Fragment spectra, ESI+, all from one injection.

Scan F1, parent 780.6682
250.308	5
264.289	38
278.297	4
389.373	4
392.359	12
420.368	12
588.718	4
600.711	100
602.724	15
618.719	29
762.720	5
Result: Ion formula C47H90NO7+; adduct and structure open. A better scan would help confirm this. Much of the strong signal is not assigned to this ion. Retention 63.0 min.

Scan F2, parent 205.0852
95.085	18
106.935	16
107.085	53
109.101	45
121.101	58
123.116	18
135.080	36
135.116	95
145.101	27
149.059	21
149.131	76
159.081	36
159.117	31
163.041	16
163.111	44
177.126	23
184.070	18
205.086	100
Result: Ion formula C12H13O3+; adduct and structure open. Retention 62.9 min.

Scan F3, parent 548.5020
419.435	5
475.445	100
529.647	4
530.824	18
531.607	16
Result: Best ion formula, uncertain: C35H66NO3+. A better scan would help confirm this. Much of the strong signal is not assigned to this ion. Retention 62.8 min.

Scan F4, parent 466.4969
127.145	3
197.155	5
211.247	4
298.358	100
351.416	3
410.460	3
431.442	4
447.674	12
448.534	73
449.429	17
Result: Best ion formula, uncertain: C31H64NO+. A better scan would help confirm this. Retention 63.4 min.

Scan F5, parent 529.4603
147.044	41	C9H7O2+
165.054	100	C9H9O3+
175.111	5	C12H15O+
203.106	26	C13H15O2+
221.116	38	C13H17O3+
259.168	36	C17H23O2+
Result: Tentatively CCCCCCCCCCCCCCCCCCOC(=O)C=Cc1cc(C(C)(C)C)c(O)c(C(C)(C)C)c1 or a related isomer (C35H60O3, [M+H]+). Class: Fatty Acyls. Confidence 0.52. Retention 63.7 min.
Possible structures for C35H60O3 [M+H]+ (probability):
CCCCCCCCCCCCCCCCCCOC(=O)C=Cc1cc(C(C)(C)C)c(O)c(C(C)(C)C)c1 0.40
not listed 0.60

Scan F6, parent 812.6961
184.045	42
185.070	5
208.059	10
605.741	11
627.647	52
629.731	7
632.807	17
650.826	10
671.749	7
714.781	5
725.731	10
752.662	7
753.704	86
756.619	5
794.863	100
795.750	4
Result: Best ion formula, uncertain: C48H94NO8+. Another ion of the same compound would help confirm this. Retention 63.7 min.

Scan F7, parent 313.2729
95.085	20	C7H11+
97.101	6	C7H13+
103.075	3	C5H11O2+
109.101	12	C8H13+
111.117	2	C8H15+
117.091	1	C6H13O2+
123.117	7	C9H15+
131.106	1
135.116	1	C10H15+
137.132	3	C10H17+
151.148	1	C11H19+
159.137	1	C9H19O2+
165.163	1
173.153	1	C10H21O2+
221.226	1	C16H29+ (loss of C3H8O3)
239.236	5	C16H31O+ (loss of C3H6O2)
257.247	16	C16H33O2+ (loss of C3H4O)
313.273	100	C19H37O3+ (precursor)
Result: Probably MG 16:0, C19H38O4, as [M+H-H2O]+. Confidence 0.74. Retention 63.8 min.

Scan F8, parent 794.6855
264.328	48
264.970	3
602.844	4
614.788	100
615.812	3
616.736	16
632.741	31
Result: Ion formula C48H92NO7+; adduct and structure open. A better scan would help confirm this. Much of the strong signal is not assigned to this ion. Retention 63.8 min.

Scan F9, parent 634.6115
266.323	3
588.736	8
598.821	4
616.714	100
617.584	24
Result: Ion formula C41H80NO3+; adduct and structure open. A better scan would help confirm this. Retention 63.3 min.

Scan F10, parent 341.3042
95.085	11	C7H11+
97.101	6	C7H13+
103.075	1	C5H11O2+
109.101	7	C8H13+
111.117	3	C8H15+
123.117	4	C9H15+
125.132	1	C9H17+
137.132	2	C10H17+
151.148	1	C11H19+
187.169	1	C11H23O2+
249.257	1	C18H33+ (loss of C3H8O3)
267.268	3	C18H35O+ (loss of C3H6O2)
285.278	10	C18H37O2+ (loss of C3H4O)
324.986	3
341.304	100	C21H41O3+ (precursor)
Result: Probably MG 18:0, C21H42O4, as [M+H-H2O]+. Confidence 0.83. Retention 63.8 min.

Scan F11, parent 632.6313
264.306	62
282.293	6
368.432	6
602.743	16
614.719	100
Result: Reads as inorganic or metal-containing ion. Confidence 0.80. Retention 63.0 min.

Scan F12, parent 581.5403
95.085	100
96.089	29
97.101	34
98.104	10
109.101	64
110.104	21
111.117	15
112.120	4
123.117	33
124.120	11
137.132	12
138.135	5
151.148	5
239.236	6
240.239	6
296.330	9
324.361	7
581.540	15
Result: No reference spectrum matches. Formula: undetermined. Low-mass fragments fit 137.132 C10H17+, 123.117 C9H15+, 111.117 C8H15+, 109.101 C8H13+, 97.101 C7H13+, 95.085 C7H11+. Retention 63.8 min.

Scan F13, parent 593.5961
310.300	60
311.014	4
327.361	100	C22H47O+
575.685	38
576.713	4
Result: Likely CCCCCCCCCCCCCCCCCC(=O)NCCNC(=O)CCCCCCCCCCCCCCCCC or a close isomer (C38H76N2O2, [M+H]+). Class: Fatty Acyls. A better scan would help confirm this. Confidence 0.71. Retention 63.1 min.
Possible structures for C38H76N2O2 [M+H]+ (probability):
CCCCCCCCCCCCCCCCCC(=O)NCCNC(=O)CCCCCCCCCCCCCCCCC 0.71
not listed 0.29

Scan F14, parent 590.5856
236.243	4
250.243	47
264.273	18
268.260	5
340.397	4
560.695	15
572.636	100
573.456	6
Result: Ion formula C39H76NO2+; adduct and structure open. A better scan would help confirm this. Much of the strong signal is not assigned to this ion. Retention 63.3 min.

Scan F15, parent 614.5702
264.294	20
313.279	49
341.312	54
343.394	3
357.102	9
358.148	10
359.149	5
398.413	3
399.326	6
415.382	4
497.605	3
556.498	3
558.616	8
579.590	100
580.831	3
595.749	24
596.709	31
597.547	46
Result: Best ion formula, uncertain: C37H76NO5+. Retention 63.7 min.

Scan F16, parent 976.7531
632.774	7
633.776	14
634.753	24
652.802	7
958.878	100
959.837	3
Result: Best ion formula, uncertain: C54H104NO13+. The selected precursor is its M+2 isotope peak. Retention 62.9 min.

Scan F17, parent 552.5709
95.085	20	C7H11+
97.101	7	C7H13+
109.101	13	C8H13+
111.117	4	C8H15+
123.117	8	C9H15+
239.236	5	C16H31O+
253.252	22	C17H33O+
267.267	22	C18H35O+
268.299	50	C18H38N+
282.315	6	C19H40N+
284.292	4	C18H38NO+
286.310	12	C18H40NO+
296.330	100	C20H42N+
300.325	18	C19H42NO+
496.268	7
534.545	26
534.610	26
Result: C36H74NO2+; most likely C36H73NO2 as [M+H]+. No structure assigned. Confidence 0.74. Retention 63.0 min.
Possible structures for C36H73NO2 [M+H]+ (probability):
N-(1-hydroxyoctadecan-2-yl)octadecanamide, CCCCCCCCCCCCCCCCCC(=O)NC(CO)CCCCCCCCCCCCCCCC 0.06
N-hydroxy-N-octadecyloctadecanamide, CCCCCCCCCCCCCCCCCCN(O)C(=O)CCCCCCCCCCCCCCCCC 0.05
not listed 0.89

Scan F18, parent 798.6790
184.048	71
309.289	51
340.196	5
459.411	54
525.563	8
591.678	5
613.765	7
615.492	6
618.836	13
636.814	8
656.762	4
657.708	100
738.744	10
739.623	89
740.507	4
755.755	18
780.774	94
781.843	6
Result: Best ion formula, uncertain: C47H92NO8+. Another ion of the same compound would help confirm this. Much of the strong signal is not assigned to this ion. Retention 63.0 min.

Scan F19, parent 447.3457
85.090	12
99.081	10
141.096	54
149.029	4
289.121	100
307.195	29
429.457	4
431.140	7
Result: Best ion formula, uncertain: C28H47O4+. Much of the strong signal is not assigned to this ion. Retention 63.4 min.

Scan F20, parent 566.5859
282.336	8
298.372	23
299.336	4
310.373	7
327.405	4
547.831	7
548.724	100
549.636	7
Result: Best ion formula, uncertain: C37H76NO2+. Retention 63.2 min.

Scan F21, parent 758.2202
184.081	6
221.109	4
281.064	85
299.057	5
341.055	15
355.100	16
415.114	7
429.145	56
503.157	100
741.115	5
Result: Reads as siloxane background ion. A better scan would help confirm this. Confidence 0.93. Retention 63.5 min.

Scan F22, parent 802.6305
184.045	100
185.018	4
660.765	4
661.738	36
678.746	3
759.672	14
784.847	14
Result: Ion formula C45H89NO8P+; adduct and structure open. A better scan would help confirm this. Retention 62.8 min.

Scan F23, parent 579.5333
95.085	46	C7H11+
96.089	2
97.101	21	C7H13+
109.101	33	C8H13+
110.104	2
111.117	10	C8H15+
123.117	20	C9H15+
125.132	3	C9H17+
137.132	10	C10H17+
151.148	4	C11H19+
165.163	3	C12H21+
221.226	3	C16H29+
239.236	16	C16H31O+
240.240	1
249.257	3	C18H33+
267.267	10	C18H35O+
579.533	100	C37H71O4+ (precursor)
Result: Best ion formula, uncertain: C37H71O4+. Retention 63.7 min.

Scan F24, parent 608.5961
95.085	5	C7H11+
97.101	4
109.101	4	C8H13+
282.314	8	C19H40N+
284.331	3
296.295	4
296.330	100	C20H42N+
300.325	12	C19H42NO+
324.362	6	C22H46N+
338.378	6	C23H48N+
352.392	90	C24H50N+
356.387	11	C23H50NO+
440.205	5
496.267	10
589.658	3
590.663	48
Result: C39H78NO3+; most likely C39H77NO3 as [M+H]+. No structure assigned. Confidence 0.71. Retention 63.5 min.

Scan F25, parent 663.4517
439.202	3
495.264	63	C30H40O4P+
551.327	100	C34H48O4P+
607.389	63	C38H56O4P+ (loss of C4H8)
663.452	16	C42H64O4P+ (precursor)
Result: Likely Tris(2,4-di-tert-butylphenyl)phosphate, CC(C)(C)c1ccc(OP(=O)(Oc2ccc(C(C)(C)C)cc2C(C)(C)C)Oc2ccc(C(C)(C)C)cc2C(C)(C)C)c(C(C)(C)C)c1 or a close isomer (C42H63O4P, [M+H]+). Confidence 0.75. Retention 63.3 min.
Possible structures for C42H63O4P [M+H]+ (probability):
Tris(2,4-di-tert-butylphenyl)phosphate, CC(C)(C)c1ccc(OP(=O)(Oc2ccc(C(C)(C)C)cc2C(C)(C)C)Oc2ccc(C(C)(C)C)cc2C(C)(C)C)c(C(C)(C)C)c1 0.40
tris(3,5-ditert-butylphenyl) phosphate, CC(C)(C)c1cc(OP(=O)(Oc2cc(C(C)(C)C)cc(C(C)(C)C)c2)Oc2cc(C(C)(C)C)cc(C(C)(C)C)c2)cc(C(C)(C)C)c1 0.04
not listed 0.56

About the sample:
Source: Homo sapiens
Instrument: LTQ Orbitrap Velos
Preparation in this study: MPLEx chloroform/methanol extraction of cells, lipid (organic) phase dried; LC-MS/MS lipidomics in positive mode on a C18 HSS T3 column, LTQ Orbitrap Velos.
Sample: treatment: mock infection (control); material: primary lung fibroblasts; time: 12 h; method: lipidomics LC-MS/MS, HSST3 column, positive mode
Study: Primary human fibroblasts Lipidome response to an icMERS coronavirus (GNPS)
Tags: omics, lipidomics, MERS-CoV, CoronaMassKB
